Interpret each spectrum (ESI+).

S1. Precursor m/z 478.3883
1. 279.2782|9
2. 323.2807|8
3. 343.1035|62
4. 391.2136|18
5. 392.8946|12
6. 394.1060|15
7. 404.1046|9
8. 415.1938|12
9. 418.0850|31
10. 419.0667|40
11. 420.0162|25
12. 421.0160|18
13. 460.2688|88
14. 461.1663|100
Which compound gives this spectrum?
Ion formula probably C29H52NO4+. Some main peaks are unassigned, so the spectrum may be mixed. Observed at 1865 s.

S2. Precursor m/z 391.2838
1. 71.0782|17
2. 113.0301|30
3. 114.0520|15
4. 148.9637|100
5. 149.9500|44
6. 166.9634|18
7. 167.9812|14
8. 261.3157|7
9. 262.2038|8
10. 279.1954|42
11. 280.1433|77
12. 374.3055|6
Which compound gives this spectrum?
Ion formula probably C24H39O4+. A better scan would help confirm this. Some main peaks are unassigned, so the spectrum may be mixed. Observed at 1869 s.

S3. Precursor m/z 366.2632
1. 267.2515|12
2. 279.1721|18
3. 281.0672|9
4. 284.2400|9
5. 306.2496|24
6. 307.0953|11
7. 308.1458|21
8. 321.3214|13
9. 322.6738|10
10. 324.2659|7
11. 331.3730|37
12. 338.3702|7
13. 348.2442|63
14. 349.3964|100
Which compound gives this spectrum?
Ion formula probably C21H36NO4+. Some main peaks are unassigned, so the spectrum may be mixed. Observed at 1870 s.

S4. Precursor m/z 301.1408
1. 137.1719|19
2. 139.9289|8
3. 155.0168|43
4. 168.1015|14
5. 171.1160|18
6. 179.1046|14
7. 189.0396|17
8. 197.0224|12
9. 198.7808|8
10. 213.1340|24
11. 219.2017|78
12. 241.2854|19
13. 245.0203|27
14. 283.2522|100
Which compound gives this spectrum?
Ion formula probably C16H22NaO4+. A better scan would help confirm this. Some main peaks are unassigned, so the spectrum may be mixed. Observed at 1873 s.

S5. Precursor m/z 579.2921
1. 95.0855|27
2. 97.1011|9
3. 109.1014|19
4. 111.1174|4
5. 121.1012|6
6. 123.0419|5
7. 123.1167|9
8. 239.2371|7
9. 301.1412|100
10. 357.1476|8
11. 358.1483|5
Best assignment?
Ion formula probably C32H44NaO8+. Estimated probability 0.59. Observed at 1876 s.
Assigned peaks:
  m/z 95.0855 C7H11+
  m/z 97.1011 C7H13+
  m/z 109.1014 C8H13+
  m/z 111.1174 C8H15+
  m/z 121.1012 C9H13+
  m/z 123.0419 C5H8NaO2+
  m/z 123.1167 C9H15+
  m/z 239.2371 C16H31O+
  m/z 301.1412 C16H22NaO4+
  m/z 357.1476 C22H22NaO3+

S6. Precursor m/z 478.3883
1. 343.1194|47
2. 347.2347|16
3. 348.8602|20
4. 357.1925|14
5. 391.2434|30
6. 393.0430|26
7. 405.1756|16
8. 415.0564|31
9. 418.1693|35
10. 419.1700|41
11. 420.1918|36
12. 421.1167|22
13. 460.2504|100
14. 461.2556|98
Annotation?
Ion formula probably C29H52NO4+. Some main peaks are unassigned, so the spectrum may be mixed. Observed at 1888 s.

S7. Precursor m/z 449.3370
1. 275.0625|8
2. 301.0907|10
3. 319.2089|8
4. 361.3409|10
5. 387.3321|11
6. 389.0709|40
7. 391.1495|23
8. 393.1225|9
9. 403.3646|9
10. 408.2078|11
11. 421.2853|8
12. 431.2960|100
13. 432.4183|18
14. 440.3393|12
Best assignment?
Ion formula probably C26H45N2O4+. A better scan would help confirm this. Some main peaks are unassigned, so the spectrum may be mixed. Observed at 1896 s.

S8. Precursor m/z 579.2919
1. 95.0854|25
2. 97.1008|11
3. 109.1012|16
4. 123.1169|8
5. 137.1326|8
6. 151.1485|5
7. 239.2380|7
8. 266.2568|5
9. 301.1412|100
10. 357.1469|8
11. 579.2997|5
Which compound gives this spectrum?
Ion formula probably C32H44NaO8+. Estimated probability 0.59. Observed at 1899 s.
Assigned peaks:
  m/z 95.0854 C7H11+
  m/z 97.1008 C7H13+
  m/z 109.1012 C8H13+
  m/z 123.1169 C9H15+
  m/z 137.1326 C10H17+
  m/z 151.1485 C11H19+
  m/z 239.2380 C16H31O+
  m/z 301.1412 C16H22NaO4+
  m/z 357.1469 C22H22NaO3+
  m/z 579.2997 precursor

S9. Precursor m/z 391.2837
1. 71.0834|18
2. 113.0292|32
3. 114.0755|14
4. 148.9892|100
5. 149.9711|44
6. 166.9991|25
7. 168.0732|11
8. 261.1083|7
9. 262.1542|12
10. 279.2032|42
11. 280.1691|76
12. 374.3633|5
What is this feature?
Composition C24H39O4+; not identified further. A better scan would help confirm this. Some main peaks are unassigned, so the spectrum may be mixed. Observed at 1903 s.

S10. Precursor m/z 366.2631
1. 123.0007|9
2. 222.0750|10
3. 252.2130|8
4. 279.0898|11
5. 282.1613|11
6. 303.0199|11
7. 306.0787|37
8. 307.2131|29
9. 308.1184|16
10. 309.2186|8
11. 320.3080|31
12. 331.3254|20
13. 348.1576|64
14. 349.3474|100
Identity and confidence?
Ion formula probably C21H36NO4+. Some main peaks are unassigned, so the spectrum may be mixed. Observed at 1904 s.

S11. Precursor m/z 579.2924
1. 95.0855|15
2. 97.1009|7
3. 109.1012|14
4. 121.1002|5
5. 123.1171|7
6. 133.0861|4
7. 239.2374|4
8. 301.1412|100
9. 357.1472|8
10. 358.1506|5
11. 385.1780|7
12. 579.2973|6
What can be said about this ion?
Ion formula probably C32H44NaO8+. Estimated probability 0.59. Observed at 1920 s.
Assigned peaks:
  m/z 95.0855 C7H11+
  m/z 97.1009 C7H13+
  m/z 109.1012 C8H13+
  m/z 123.1171 C9H15+
  m/z 239.2374 C16H31O+
  m/z 301.1412 C16H22NaO4+
  m/z 357.1472 C22H22NaO3+
  m/z 385.1780 C24H26NaO3+
  m/z 579.2973 precursor

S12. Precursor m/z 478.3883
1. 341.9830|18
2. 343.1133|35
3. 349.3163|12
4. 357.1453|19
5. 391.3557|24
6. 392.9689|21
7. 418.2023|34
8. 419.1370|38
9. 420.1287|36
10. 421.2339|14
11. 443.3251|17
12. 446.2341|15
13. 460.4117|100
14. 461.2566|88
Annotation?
Ion formula probably C29H52NO4+. Some main peaks are unassigned, so the spectrum may be mixed. Observed at 1922 s.

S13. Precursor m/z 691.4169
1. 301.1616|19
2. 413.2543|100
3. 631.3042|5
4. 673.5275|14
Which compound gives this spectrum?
Ion formula probably C40H60NaO8+. A better scan would help confirm this. Estimated probability 0.70. Observed at 1923 s.
Assigned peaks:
  m/z 301.1616 C13H26NaO6+
  m/z 413.2543 C22H37O7+

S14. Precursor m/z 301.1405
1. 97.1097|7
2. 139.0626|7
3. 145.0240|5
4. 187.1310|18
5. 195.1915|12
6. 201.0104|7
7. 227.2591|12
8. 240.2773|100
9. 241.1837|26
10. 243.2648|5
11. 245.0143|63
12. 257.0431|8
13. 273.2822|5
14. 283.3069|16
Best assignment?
Ion formula probably C16H22NaO4+. A better scan would help confirm this. Some main peaks are unassigned, so the spectrum may be mixed. Observed at 1929 s.

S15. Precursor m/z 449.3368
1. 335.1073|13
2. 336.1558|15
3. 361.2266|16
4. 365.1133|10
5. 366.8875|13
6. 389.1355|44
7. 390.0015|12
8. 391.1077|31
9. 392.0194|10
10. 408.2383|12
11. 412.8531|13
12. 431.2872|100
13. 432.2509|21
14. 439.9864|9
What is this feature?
Ion formula probably C26H45N2O4+. A better scan would help confirm this. Some main peaks are unassigned, so the spectrum may be mixed. Observed at 1930 s.

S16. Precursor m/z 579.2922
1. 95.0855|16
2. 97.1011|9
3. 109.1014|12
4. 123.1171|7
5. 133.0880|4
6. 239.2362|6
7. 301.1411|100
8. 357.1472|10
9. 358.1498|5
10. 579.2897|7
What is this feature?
Ion formula probably C32H44NaO8+. Estimated probability 0.59. Observed at 1953 s.
Assigned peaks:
  m/z 95.0855 C7H11+
  m/z 97.1011 C7H13+
  m/z 109.1014 C8H13+
  m/z 123.1171 C9H15+
  m/z 239.2362 C16H31O+
  m/z 301.1411 C16H22NaO4+
  m/z 357.1472 C22H22NaO3+
  m/z 579.2897 precursor

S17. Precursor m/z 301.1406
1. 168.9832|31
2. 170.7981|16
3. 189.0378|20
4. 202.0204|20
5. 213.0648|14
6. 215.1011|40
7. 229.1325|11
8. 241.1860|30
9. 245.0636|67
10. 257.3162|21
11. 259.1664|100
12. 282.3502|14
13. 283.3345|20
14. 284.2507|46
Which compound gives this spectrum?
Ion formula probably C16H22NaO4+. A better scan would help confirm this. Some main peaks are unassigned, so the spectrum may be mixed. Observed at 1963 s.

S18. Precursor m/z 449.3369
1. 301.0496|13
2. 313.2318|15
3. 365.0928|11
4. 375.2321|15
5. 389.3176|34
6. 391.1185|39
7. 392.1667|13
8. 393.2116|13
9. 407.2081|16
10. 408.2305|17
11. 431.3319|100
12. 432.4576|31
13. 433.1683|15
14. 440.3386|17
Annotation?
Ion formula probably C26H45N2O4+. Some main peaks are unassigned, so the spectrum may be mixed. Observed at 1964 s.

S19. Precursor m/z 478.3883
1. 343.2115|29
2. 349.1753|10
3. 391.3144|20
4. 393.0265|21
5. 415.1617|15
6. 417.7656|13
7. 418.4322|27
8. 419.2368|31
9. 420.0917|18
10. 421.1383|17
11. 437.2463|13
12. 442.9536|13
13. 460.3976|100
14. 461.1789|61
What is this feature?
Ion formula probably C29H52NO4+. A better scan would help confirm this. Some main peaks are unassigned, so the spectrum may be mixed. Observed at 1967 s.

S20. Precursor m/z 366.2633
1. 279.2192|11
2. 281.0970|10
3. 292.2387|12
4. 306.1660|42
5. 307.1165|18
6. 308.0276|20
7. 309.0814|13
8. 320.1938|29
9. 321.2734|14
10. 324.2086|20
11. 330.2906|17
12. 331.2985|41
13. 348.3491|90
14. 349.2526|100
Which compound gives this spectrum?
Ion formula probably C21H36NO4+. Some main peaks are unassigned, so the spectrum may be mixed. Observed at 1972 s.

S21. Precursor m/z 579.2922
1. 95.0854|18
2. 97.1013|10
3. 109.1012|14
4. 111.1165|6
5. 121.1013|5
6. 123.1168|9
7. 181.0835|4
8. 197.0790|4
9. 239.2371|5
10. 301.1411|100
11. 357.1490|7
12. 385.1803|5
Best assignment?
Ion formula probably C32H44NaO8+. Estimated probability 0.59. Observed at 1987 s.
Assigned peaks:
  m/z 95.0854 C7H11+
  m/z 97.1013 C7H13+
  m/z 109.1012 C8H13+
  m/z 111.1165 C8H15+
  m/z 121.1013 C9H13+
  m/z 123.1168 C9H15+
  m/z 181.0835 C8H14NaO3+
  m/z 197.0790 C8H14NaO4+
  m/z 239.2371 C16H31O+
  m/z 301.1411 C16H22NaO4+

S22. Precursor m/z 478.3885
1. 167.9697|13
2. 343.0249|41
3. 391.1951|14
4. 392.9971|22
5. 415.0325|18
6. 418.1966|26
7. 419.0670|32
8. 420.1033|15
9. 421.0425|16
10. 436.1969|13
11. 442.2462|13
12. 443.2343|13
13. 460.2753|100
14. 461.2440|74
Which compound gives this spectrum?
Ion formula probably C29H52NO4+. A better scan would help confirm this. Some main peaks are unassigned, so the spectrum may be mixed. Observed at 1990 s.

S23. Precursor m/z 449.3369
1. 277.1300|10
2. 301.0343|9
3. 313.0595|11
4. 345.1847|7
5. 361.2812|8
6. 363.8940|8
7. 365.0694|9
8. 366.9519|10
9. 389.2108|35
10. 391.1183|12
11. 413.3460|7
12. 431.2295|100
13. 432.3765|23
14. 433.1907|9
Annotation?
Ion formula probably C26H45N2O4+. A better scan would help confirm this. Some main peaks are unassigned, so the spectrum may be mixed. Observed at 1997 s.

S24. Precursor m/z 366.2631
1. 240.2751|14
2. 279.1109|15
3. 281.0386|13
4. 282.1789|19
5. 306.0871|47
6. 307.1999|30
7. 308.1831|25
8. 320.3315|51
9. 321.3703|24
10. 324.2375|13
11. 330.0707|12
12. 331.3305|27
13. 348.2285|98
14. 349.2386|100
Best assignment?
Ion formula probably C21H36NO4+. Some main peaks are unassigned, so the spectrum may be mixed. Observed at 2000 s.

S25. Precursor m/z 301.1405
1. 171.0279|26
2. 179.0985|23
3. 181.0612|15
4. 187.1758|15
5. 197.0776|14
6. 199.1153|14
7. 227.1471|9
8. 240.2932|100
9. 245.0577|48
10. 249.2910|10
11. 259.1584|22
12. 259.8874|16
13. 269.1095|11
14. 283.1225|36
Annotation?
Ion formula probably C16H22NaO4+. A better scan would help confirm this. Some main peaks are unassigned, so the spectrum may be mixed. Observed at 2013 s.

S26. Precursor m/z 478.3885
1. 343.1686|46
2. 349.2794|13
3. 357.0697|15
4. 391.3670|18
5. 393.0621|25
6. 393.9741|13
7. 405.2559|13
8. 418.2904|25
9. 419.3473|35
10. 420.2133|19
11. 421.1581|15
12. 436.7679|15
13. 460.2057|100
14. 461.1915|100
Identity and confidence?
Ion formula probably C29H52NO4+. Some main peaks are unassigned, so the spectrum may be mixed. Observed at 2014 s.

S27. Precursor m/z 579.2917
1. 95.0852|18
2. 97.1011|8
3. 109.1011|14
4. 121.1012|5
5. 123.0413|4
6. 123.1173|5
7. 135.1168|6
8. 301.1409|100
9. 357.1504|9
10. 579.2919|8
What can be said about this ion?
Ion formula probably C32H44NaO8+. Estimated probability 0.59. Observed at 2021 s.
Assigned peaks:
  m/z 95.0852 C7H11+
  m/z 97.1011 C7H13+
  m/z 109.1011 C8H13+
  m/z 121.1012 C9H13+
  m/z 123.0413 C5H8NaO2+
  m/z 123.1173 C9H15+
  m/z 135.1168 C10H15+
  m/z 301.1409 C16H22NaO4+
  m/z 579.2919 precursor

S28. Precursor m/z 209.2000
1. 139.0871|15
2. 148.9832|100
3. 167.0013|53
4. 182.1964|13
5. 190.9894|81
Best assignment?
Likely siloxane background ion. A better scan would help confirm this. Estimated probability 0.74. Observed at 2027 s.

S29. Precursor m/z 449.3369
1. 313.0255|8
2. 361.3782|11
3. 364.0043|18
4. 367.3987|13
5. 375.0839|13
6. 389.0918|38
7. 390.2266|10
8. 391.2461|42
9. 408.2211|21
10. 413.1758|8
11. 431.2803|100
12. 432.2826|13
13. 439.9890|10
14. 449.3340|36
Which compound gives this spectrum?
Ion formula probably C26H45N2O4+. A better scan would help confirm this. Some main peaks are unassigned, so the spectrum may be mixed. Observed at 2032 s.

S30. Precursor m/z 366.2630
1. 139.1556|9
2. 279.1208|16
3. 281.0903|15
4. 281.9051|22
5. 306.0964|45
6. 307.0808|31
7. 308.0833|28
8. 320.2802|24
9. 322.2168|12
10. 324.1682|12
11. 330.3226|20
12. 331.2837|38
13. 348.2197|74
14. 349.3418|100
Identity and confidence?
Ion formula probably C21H36NO4+. A better scan would help confirm this. Some main peaks are unassigned, so the spectrum may be mixed. Observed at 2035 s.

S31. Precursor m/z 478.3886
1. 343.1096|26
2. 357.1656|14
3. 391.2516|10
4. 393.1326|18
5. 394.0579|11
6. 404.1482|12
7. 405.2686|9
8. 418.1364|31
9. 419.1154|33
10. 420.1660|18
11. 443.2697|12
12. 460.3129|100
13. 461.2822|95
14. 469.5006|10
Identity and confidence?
Ion formula probably C29H52NO4+. Some main peaks are unassigned, so the spectrum may be mixed. Observed at 2037 s.

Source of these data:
Source: Homo sapiens
MS platform: LTQ Velos ETD
Study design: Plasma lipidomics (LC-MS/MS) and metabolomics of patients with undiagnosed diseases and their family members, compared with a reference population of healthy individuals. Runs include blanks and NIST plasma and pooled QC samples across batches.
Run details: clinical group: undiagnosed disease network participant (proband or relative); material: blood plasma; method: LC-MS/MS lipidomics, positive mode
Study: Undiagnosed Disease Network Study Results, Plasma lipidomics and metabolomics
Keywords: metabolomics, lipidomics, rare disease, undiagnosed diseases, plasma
